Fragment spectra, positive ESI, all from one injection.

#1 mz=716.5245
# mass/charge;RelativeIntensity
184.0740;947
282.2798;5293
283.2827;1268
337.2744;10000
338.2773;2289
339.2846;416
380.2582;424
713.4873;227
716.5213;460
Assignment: Tentatively CCCCCC=CCC=CCCCCCCCC(=O)OCC(O)COP(=O)(O)OCCNC(=O)CCCCCCCCCCCCCCC or a related isomer (C39H74NO8P, [M+H]+). Likely class: Glycerophospholipids. Retention 592 s.
Ranked candidates for C39H74NO8P [M+H]+: 0.63 CCCCCC=CCC=CCCCCCCCC(=O)OCC(O)COP(=O)(O)OCCNC(=O)CCCCCCCCCCCCCCC; 0.05 CCCCCC=CCC=CCCCCCCCC(=O)OC(CO)COP(=O)(O)OC(CN)C(=O)CCCCCCCCCCCCCCC; 0.32 not listed
Annotated peaks: 282.2798 = C18H36NO+; 337.2744 = C21H37O3+; 716.5213 = C39H75NO8P+ precursor

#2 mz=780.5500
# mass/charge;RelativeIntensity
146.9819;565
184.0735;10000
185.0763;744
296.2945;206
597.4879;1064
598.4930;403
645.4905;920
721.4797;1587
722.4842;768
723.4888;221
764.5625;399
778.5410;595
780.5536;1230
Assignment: Ion formula probably C42H80NNaO8P+. Retention 593 s.
Annotated peaks: 146.9819 = C2H5NaO4P+; 721.4797 = C39H71NaO8P+ (C3H9N lost); 780.5536 = C42H80NNaO8P+ precursor

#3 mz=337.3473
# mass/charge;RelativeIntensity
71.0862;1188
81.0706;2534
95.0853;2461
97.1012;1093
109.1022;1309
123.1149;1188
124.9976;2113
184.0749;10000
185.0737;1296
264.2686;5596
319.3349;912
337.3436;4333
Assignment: By mass alone: 109.1022 C8H13+, 97.1012 C7H13+, 95.0853 C7H11+, 81.0706 C6H9+, 71.0862 C5H11+. No formula scored well. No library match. Retention 605 s.

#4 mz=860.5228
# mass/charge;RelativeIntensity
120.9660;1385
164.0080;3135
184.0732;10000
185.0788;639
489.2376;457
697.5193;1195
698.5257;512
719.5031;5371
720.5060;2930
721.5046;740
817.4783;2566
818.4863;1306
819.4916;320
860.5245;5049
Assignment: Ion formula probably C49H76NNaO8P+. Likely class: Glycerophospholipids. Retention 610 s.
Annotated peaks: 164.0080 = C2H8NNaO4P+; 817.4783 = C47H71NaO8P+ (C2H5N lost); 818.4863 = C47H72NaO8P+•; 860.5245 = C49H76NNaO8P+ precursor

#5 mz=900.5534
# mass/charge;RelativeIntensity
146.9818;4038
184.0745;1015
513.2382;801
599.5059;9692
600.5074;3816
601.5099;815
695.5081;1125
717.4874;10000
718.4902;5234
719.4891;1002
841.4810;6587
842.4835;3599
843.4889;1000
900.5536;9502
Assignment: Likely the lipid PC 44:12 (C52H80NO8P, [M+Na]+). This scan alone may not settle the call. Retention 613 s.
Annotated peaks: 146.9818 = C2H5NaO4P+; 841.4810 = C49H71NaO8P+ (C3H9N lost); 842.4835 = C49H72NaO8P+•; 900.5536 = C52H80NNaO8P+ precursor

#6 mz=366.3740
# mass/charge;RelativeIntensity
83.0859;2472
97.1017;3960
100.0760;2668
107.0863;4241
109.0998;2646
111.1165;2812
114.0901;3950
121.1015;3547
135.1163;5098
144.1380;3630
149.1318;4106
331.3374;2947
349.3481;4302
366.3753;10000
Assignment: A weak lead: FA 24:1 amide, C24H47NO, [M+H]+. Retention 620 s.
Annotated peaks: 83.0859 = C6H11+; 97.1017 = C7H13+; 100.0760 = C5H10NO+; 107.0863 = C8H11+; 111.1165 = C8H15+; 121.1015 = C9H13+; 135.1163 = C10H15+; 144.1380 = C8H18NO+; 149.1318 = C11H17+; 331.3374 = C24H43+ (H2O + NH3 lost); 349.3481 = C24H45O+ (NH3 lost); 366.3753 = C24H48NO+ precursor

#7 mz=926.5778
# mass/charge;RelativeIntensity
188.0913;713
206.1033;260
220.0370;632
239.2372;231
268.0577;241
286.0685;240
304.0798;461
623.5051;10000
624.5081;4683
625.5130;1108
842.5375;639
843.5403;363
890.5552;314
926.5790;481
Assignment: Tentatively CCC=CCC=CCC=CCC=CCC=CCC=CCCC(=O)OC(COC(=O)CCCCCCCCCCCCCCC)COP(=O)(O)OCCNCC1(O)OCC(O)C(O)C1O or a related isomer (C49H84NO13P, [M+H]+). Likely class: Glycerophospholipids. Retention 621 s.
Ranked candidates for C49H84NO13P [M+H]+: 0.57 CCC=CCC=CCC=CCC=CCC=CCC=CCCC(=O)OC(COC(=O)CCCCCCCCCCCCCCC)COP(=O)(O)OCCNCC1(O)OCC(O)C(O)C1O; 0.43 not listed
Annotated peaks: 188.0913 = C8H14NO4+; 220.0370 = C7H11NO5P+; 926.5790 = C49H85NO13P+ precursor

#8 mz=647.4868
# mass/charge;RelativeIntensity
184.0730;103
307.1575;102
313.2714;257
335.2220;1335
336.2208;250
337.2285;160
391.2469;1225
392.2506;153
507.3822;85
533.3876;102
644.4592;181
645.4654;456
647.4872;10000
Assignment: C37H68NaO7+; most likely C37H68O7 as [M+Na]+. No structure assigned. Retention 622 s.
Annotated peaks: 391.2469 = C21H36NaO5+; 647.4872 = C37H68NaO7+ precursor

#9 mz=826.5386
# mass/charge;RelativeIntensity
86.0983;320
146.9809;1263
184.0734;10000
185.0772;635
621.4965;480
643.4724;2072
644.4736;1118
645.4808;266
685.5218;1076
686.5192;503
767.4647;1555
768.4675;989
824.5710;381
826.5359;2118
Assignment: The ion is C46H78NNaO8P+. Likely class: Glycerophospholipids. This scan alone may not settle the call. Retention 623 s.
Annotated peaks: 146.9809 = C2H5NaO4P+; 621.4965 = C36H71NaO4P+; 686.5192 = C45H68NO4+ (CH10NaO4P lost); 767.4647 = C43H69NaO8P+ (C3H9N lost); 826.5359 = C46H78NNaO8P+ precursor

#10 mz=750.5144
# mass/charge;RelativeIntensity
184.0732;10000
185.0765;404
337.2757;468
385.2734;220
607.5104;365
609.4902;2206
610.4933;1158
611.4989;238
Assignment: Ion formula probably C42H73NO8P+. This scan alone may not settle the call. Retention 627 s.
Annotated peaks: 337.2757 = C21H37O3+; 609.4902 = C40H65O4+ (C2H8NO4P lost)

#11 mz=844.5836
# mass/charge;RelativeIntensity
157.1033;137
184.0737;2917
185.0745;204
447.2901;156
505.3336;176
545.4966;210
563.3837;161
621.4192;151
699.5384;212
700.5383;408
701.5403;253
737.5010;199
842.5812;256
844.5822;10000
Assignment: Ion formula probably C49H83NO8P+. This scan alone may not settle the call. Retention 633 s.
Annotated peaks: 505.3336 = C33H45O4+; 563.3837 = C33H56O5P+; 699.5384 = C47H71O4+ (C2H12NO4P lost); 844.5822 = C49H83NO8P+ precursor

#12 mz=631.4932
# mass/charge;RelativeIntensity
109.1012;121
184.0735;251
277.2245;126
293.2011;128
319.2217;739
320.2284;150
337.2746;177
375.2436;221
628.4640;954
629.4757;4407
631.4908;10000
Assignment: The ion is C37H68NaO6+. Retention 638 s.

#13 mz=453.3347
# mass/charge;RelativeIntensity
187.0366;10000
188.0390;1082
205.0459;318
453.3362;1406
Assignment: Ion formula probably C28H46NaO3+. Retention 642 s.
Ranked candidates for C28H46O3 [M+Na]+: 0.11 Cc1c(O)cc2c(c1C=O)OC(C)(CCCC(C)CCCC(C)CCCC(C)C)CC2; 0.10 Cc1cc(O)c(C=O)c2c1OC(C)(CCCC(C)CCCC(C)CCCC(C)C)CC2; 0.06 CC(=O)c1c(O)ccc2c1OC(C)(CCCC(C)CCCC(C)CCCC(C)C)CC2; 0.04 CC(=O)c1cc2c(cc1O)OC(C)(CCCC(C)CCCC(C)CCCC(C)C)CC2; 0.69 not listed
Annotated peaks: 187.0366 = C9H8NaO3+; 453.3362 = C28H46NaO3+ precursor

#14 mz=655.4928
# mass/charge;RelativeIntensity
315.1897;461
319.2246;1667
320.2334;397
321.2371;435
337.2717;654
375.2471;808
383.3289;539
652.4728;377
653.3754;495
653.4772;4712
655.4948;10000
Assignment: Ion formula probably C39H68NaO6+. Retention 643 s.

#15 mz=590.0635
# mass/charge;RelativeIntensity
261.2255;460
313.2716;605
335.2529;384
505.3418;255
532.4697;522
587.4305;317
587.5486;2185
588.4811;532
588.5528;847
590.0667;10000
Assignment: Likely inorganic or metal-containing ion. This scan alone may not settle the call. Retention 646 s.

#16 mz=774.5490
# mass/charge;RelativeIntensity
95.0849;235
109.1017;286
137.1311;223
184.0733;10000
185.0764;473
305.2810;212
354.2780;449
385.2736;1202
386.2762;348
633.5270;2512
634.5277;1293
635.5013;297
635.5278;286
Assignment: Ion formula probably C45H77NO7P+. Likely class: Glycerophospholipids. Retention 651 s.
Annotated peaks: 633.5270 = C43H69O3+ (C2H8NO4P lost)

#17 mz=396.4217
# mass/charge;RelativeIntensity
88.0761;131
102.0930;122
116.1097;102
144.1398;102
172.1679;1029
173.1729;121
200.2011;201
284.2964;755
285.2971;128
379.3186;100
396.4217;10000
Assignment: Ion formula probably C26H54NO+. This scan alone may not settle the call. Retention 652 s.

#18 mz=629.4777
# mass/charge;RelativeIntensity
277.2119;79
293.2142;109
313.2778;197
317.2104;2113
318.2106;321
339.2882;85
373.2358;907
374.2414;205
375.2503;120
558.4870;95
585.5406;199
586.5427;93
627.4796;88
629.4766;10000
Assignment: Ion formula probably C37H66NaO6+. Retention 652 s.
Annotated peaks: 373.2358 = C21H34NaO4+; 375.2503 = C21H36NaO4+; 629.4766 = C37H66NaO6+ precursor

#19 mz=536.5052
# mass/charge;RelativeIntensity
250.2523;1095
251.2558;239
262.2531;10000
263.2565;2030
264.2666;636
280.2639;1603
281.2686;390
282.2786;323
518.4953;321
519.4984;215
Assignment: A weak lead: Cer 34:2;O2, C34H65NO3, [M+H]+. Retention 653 s.
Annotated peaks: 250.2523 = C17H32N+; 262.2531 = C18H32N+; 280.2639 = C18H34NO+

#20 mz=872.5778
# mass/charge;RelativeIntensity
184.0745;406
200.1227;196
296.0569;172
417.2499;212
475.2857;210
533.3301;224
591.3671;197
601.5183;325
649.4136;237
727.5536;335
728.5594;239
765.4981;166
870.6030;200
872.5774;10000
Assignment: Ion formula probably C50H83NO9P+. This scan alone may not settle the call. Retention 657 s.
Annotated peaks: 296.0569 = C16H10NO5+; 533.3301 = C34H45O5+; 601.5183 = C39H69O4+; 872.5774 = C50H83NO9P+ precursor

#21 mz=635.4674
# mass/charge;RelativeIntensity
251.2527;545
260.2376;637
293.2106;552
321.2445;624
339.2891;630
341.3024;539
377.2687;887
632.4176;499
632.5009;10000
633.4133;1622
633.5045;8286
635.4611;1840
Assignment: Ion formula probably C39H64NaO5+. This scan alone may not settle the call. Some main peaks are unassigned, so the spectrum may be mixed. Retention 665 s.

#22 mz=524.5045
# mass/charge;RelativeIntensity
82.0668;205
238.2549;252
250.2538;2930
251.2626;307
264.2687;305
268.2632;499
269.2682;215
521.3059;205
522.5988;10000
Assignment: The ion is C33H66NO3+. Some main peaks are unassigned, so the spectrum may be mixed. Retention 667 s.

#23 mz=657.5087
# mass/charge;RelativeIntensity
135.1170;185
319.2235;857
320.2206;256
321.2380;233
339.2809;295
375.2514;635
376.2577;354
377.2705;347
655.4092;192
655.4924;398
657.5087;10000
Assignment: Ion formula probably C39H70NaO6+. Retention 670 s.
Annotated peaks: 135.1170 = C10H15+; 319.2235 = C18H32NaO3+; 377.2705 = C23H37O4+; 657.5087 = C39H70NaO6+ precursor

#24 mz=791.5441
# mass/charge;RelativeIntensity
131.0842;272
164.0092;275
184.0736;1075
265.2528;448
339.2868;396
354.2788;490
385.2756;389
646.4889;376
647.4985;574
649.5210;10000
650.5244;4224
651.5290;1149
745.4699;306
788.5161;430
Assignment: The ion is C45H77NO8P+. Likely class: Glycerophospholipids. The selected precursor is its M+1 isotope peak. Retention 671 s.

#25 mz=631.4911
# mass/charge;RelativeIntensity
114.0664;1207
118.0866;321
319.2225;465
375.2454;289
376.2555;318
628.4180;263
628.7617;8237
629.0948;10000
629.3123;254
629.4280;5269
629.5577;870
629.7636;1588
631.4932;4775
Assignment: Ion formula probably C37H68NaO6+. Some main peaks are unassigned, so the spectrum may be mixed. Retention 672 s.

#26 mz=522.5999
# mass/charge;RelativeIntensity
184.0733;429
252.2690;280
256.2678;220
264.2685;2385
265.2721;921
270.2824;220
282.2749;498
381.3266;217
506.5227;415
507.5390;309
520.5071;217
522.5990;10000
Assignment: Ion formula probably C36H76N+. This scan alone may not settle the call. Retention 679 s.

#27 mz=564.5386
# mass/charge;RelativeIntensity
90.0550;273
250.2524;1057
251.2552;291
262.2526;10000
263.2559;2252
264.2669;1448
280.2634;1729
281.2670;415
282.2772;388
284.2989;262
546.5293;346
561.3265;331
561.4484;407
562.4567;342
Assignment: A weak lead: Cer 36:2;O2, C36H69NO3, [M+H]+. This scan alone may not settle the call. Retention 688 s.
Annotated peaks: 250.2524 = C17H32N+; 262.2526 = C18H32N+; 280.2634 = C18H34NO+

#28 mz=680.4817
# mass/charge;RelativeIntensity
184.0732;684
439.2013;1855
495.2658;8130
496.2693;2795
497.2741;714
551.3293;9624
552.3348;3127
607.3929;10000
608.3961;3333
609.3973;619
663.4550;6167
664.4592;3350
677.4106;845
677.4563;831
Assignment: Tentatively Tris(2,4-di-tert-butylphenyl)phosphate, CC(C)(C)c1ccc(OP(=O)(Oc2ccc(C(C)(C)C)cc2C(C)(C)C)Oc2ccc(C(C)(C)C)cc2C(C)(C)C)c(C(C)(C)C)c1 (C42H63O4P, [M+NH4]+). Likely class: Organic phosphoric acids and derivatives. Retention 709 s.
Ranked candidates for C42H63O4P [M+NH4]+: 0.68 Tris(2,4-di-tert-butylphenyl)phosphate, CC(C)(C)c1ccc(OP(=O)(Oc2ccc(C(C)(C)C)cc2C(C)(C)C)Oc2ccc(C(C)(C)C)cc2C(C)(C)C)c(C(C)(C)C)c1; 0.04 tris(3,5-ditert-butylphenyl) phosphate, CC(C)(C)c1cc(OP(=O)(Oc2cc(C(C)(C)C)cc(C(C)(C)C)c2)Oc2cc(C(C)(C)C)cc(C(C)(C)C)c2)cc(C(C)(C)C)c1; 0.28 not listed
Annotated peaks: 439.2013 = C26H32O4P+; 495.2658 = C30H40O4P+ (C12H27N lost); 551.3293 = C34H48O4P+ (C8H19N lost); 607.3929 = C38H56O4P+ (C4H11N lost); 663.4550 = C42H64O4P+ (NH3 lost); 664.4592 = C42H65O4P+•

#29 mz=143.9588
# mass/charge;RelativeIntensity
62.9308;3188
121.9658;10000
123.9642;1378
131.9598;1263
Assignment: Likely inorganic or metal-containing ion. Retention 714 s.

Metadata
Source given for the study: food metagenome
Mass spectrometer: maXis
Study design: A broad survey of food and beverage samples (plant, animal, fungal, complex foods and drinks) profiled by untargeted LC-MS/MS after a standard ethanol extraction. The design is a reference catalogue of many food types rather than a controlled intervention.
Material: Trout_raw
Setting: solid material, frozen
Method: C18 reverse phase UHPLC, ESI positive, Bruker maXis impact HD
Extract: ethanol-water (19:1)
Dataset: GFOP - Food - Beverage - Data set 1
Tags: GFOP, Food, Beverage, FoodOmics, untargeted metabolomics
